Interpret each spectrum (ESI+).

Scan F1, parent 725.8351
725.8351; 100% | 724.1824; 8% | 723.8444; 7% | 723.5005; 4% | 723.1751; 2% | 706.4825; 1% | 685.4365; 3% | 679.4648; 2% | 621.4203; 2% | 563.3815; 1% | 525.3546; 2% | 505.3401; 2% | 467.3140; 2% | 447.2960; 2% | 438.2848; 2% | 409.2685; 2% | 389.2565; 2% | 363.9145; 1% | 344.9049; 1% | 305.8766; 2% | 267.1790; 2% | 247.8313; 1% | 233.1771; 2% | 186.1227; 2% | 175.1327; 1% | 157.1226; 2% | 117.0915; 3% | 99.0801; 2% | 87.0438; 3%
By mass alone: 157.1226 C9H17O2+, 117.0915 C6H13O2+, 87.0438 C4H7O2+. Eluted at 10.8 min.

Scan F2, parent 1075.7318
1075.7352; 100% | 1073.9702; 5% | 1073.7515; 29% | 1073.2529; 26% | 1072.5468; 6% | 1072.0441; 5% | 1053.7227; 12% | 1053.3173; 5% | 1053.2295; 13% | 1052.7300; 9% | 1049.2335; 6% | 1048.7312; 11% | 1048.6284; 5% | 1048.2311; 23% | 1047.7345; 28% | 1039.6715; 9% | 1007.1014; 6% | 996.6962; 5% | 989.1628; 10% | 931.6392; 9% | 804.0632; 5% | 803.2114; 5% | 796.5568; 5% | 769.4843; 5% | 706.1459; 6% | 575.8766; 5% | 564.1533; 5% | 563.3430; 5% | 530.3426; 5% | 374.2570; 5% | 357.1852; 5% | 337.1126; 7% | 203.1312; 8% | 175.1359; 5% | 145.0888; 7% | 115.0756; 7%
Mass differences fit CO to 1047.7345. By mass alone: 115.0756 C6H11O2+. Eluted at 10.7 min.

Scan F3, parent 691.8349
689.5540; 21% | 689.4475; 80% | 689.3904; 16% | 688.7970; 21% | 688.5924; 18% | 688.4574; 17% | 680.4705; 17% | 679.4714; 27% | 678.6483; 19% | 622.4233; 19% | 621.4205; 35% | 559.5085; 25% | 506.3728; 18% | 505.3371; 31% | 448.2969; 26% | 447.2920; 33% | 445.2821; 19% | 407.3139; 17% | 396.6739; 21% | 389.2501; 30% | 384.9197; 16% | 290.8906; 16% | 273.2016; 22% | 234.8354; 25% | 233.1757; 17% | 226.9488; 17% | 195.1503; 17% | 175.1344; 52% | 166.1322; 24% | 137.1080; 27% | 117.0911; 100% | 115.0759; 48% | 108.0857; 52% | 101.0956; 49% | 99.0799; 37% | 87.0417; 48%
By mass alone: 137.1080 C8H13N2+, 117.0911 C6H13O2+, 115.0759 C6H11O2+. Eluted at 10.6 min.

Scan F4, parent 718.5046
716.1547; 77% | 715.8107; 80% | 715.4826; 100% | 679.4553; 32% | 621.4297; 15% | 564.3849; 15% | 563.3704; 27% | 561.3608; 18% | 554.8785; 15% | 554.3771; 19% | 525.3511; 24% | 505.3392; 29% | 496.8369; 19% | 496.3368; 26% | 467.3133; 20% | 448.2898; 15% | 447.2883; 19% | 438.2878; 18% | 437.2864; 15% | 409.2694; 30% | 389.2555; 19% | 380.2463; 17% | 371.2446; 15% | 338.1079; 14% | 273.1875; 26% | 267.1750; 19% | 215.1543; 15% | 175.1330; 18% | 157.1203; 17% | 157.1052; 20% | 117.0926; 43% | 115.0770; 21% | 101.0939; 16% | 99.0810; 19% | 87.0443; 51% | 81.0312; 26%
By mass alone: 99.0810 C6H11O+, 87.0443 C4H7O2+. Eluted at 10.8 min.

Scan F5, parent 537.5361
537.5354; 56% precursor | 300.3073; 3% | 299.3049; 17% C18H39N2O+ | 283.2832; 14% | 282.2797; 100% C18H36NO+ | 281.2946; 19% C18H37N2+
Tentatively N-[2-(hexadecanoylamino)ethyl]hexadecanamide, CCCCCCCCCCCCCCCC(=O)NCCNC(=O)CCCCCCCCCCCCCCC or a related isomer (C34H68N2O2, [M+H]+). Class: Fatty Acyls. Eluted at 10.5 min.
Possible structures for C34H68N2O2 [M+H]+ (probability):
  N-[2-(hexadecanoylamino)ethyl]hexadecanamide, CCCCCCCCCCCCCCCC(=O)NCCNC(=O)CCCCCCCCCCCCCCC: 0.68
  other: 0.32

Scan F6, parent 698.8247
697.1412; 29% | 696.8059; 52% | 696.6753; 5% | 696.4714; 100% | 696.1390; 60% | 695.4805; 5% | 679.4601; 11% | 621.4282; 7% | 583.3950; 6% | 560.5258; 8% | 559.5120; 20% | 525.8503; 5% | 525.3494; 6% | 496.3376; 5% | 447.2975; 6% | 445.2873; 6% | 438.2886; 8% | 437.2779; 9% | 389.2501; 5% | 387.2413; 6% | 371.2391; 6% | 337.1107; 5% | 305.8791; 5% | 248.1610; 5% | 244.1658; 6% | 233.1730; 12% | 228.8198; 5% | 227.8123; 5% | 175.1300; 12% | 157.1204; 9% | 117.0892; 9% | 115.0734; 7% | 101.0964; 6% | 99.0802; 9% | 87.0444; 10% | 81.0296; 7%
By mass alone: 101.0964 C6H13O+, 87.0444 C4H7O2+. Eluted at 10.4 min.

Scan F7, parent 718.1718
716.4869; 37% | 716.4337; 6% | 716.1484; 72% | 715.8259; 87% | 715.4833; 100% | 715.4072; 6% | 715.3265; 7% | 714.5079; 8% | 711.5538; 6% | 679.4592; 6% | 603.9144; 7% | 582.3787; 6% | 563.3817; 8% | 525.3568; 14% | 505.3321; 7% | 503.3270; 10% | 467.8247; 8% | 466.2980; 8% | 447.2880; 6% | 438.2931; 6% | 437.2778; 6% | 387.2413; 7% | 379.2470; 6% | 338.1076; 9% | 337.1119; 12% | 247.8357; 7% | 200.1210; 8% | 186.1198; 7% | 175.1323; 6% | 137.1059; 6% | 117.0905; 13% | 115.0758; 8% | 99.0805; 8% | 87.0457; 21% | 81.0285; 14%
By mass alone: 115.0758 C6H11O2+, 99.0805 C6H11O+. Eluted at 10.7 min.

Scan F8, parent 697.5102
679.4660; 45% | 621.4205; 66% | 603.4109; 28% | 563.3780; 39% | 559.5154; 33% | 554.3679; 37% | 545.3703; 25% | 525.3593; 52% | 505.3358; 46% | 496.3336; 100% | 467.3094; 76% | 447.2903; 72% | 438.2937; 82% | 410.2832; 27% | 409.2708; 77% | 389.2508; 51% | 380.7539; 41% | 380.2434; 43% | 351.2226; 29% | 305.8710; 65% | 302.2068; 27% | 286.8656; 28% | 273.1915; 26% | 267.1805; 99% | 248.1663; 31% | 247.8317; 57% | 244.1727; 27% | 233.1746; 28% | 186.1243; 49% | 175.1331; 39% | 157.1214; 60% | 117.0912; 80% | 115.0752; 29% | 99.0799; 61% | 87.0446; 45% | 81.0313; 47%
By mass alone: 117.0912 C6H13O2+, 87.0446 C4H7O2+. Eluted at 10.5 min.

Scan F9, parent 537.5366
537.5350; 55% precursor | 310.3155; 2% | 300.3088; 3% | 299.3058; 19% C18H39N2O+ | 284.2876; 4% | 283.2829; 30% | 282.2798; 100% C18H36NO+ | 281.2952; 21% C18H37N2+ | 254.2489; 3%
Tentatively N-[2-(hexadecanoylamino)ethyl]hexadecanamide, CCCCCCCCCCCCCCCC(=O)NCCNC(=O)CCCCCCCCCCCCCCC or a related isomer (C34H68N2O2, [M+H]+). Class: Fatty Acyls. Eluted at 10.4 min.
Possible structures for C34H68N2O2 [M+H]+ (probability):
  N-[2-(hexadecanoylamino)ethyl]hexadecanamide, CCCCCCCCCCCCCCCC(=O)NCCNC(=O)CCCCCCCCCCCCCCC: 0.68
  other: 0.32

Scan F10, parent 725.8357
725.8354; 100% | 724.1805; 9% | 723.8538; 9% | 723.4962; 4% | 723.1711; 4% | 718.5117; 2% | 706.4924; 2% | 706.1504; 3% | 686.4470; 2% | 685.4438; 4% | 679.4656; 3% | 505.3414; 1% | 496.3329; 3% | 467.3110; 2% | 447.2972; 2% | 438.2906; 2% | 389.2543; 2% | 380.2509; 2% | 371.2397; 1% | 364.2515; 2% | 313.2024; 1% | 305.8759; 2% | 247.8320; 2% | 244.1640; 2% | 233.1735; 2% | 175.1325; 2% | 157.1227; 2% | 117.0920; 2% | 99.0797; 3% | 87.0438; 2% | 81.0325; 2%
By mass alone: 157.1227 C9H17O2+, 87.0438 C4H7O2+. Eluted at 10.8 min.

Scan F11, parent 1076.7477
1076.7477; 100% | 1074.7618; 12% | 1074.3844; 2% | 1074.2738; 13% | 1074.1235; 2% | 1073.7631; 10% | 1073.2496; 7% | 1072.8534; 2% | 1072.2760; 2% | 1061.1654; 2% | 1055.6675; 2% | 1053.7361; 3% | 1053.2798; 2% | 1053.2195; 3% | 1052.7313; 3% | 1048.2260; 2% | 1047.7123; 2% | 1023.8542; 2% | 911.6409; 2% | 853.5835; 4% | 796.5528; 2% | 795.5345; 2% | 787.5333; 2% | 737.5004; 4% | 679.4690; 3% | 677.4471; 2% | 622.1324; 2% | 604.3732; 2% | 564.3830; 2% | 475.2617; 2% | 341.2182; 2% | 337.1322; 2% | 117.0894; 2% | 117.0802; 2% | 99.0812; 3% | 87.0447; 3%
By mass alone: 99.0812 C6H11O+, 87.0447 C4H7O2+. Eluted at 10.8 min.

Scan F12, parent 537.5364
537.5366; 40% precursor | 300.3086; 5% | 299.3056; 18% C18H39N2O+ | 283.2823; 20% | 282.2796; 100% C18H36NO+ | 281.2938; 14%
Tentatively N-[2-(hexadecanoylamino)ethyl]hexadecanamide, CCCCCCCCCCCCCCCC(=O)NCCNC(=O)CCCCCCCCCCCCCCC or a related isomer (C34H68N2O2, [M+H]+). Class: Fatty Acyls. Eluted at 10.5 min.
Possible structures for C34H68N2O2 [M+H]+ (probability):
  N-[2-(hexadecanoylamino)ethyl]hexadecanamide, CCCCCCCCCCCCCCCC(=O)NCCNC(=O)CCCCCCCCCCCCCCC: 0.68
  other: 0.32

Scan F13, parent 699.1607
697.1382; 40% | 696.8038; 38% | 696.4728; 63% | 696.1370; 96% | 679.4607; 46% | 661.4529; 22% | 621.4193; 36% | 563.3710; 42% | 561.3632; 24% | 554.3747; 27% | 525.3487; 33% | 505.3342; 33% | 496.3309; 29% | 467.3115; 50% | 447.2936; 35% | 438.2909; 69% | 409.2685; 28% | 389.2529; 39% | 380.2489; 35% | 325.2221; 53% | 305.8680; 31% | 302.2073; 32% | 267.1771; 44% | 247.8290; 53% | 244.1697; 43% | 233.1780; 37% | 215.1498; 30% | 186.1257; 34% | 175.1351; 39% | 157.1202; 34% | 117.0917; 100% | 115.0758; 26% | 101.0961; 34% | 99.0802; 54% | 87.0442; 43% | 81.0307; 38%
By mass alone: 117.0917 C6H13O2+, 115.0758 C6H11O2+, 101.0961 C6H13O+, 87.0442 C4H7O2+. Eluted at 10.5 min.

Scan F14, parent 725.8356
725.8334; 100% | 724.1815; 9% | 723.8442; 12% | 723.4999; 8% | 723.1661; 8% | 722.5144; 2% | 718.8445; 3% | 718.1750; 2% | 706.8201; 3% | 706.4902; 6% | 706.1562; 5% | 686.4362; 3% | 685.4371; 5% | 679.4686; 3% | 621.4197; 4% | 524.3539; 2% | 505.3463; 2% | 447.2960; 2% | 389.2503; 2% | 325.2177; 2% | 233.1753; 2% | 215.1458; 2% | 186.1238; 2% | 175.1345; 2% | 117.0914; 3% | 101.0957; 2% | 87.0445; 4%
By mass alone: 117.0914 C6H13O2+, 87.0445 C4H7O2+. Eluted at 10.7 min.

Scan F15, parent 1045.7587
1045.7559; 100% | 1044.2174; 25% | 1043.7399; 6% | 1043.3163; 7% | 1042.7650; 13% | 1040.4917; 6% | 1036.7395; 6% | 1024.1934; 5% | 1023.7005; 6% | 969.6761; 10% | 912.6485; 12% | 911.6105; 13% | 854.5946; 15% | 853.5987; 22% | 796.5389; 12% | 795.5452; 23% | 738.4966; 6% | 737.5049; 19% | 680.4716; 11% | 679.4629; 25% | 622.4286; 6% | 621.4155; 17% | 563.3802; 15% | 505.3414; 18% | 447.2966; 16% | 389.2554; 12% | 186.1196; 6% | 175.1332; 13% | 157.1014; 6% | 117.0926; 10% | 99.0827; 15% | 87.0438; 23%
By mass alone: 157.1014 C12H13+, 87.0438 C4H7O2+. Eluted at 10.5 min.

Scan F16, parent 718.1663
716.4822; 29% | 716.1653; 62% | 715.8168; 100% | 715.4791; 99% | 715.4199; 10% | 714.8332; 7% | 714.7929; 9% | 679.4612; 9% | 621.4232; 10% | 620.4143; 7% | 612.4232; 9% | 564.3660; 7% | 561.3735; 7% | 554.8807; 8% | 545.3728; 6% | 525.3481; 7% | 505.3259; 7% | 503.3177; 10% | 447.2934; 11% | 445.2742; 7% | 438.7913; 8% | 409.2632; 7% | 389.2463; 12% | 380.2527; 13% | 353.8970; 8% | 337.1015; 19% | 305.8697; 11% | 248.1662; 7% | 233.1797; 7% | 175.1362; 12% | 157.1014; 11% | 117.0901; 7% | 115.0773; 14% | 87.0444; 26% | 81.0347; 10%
By mass alone: 157.1014 C12H13+, 87.0444 C4H7O2+. Eluted at 10.7 min.

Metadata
Sample origin: Homo sapiens
Mass spectrometer: maXis
Material: feces
Data set: Danone fermentation study
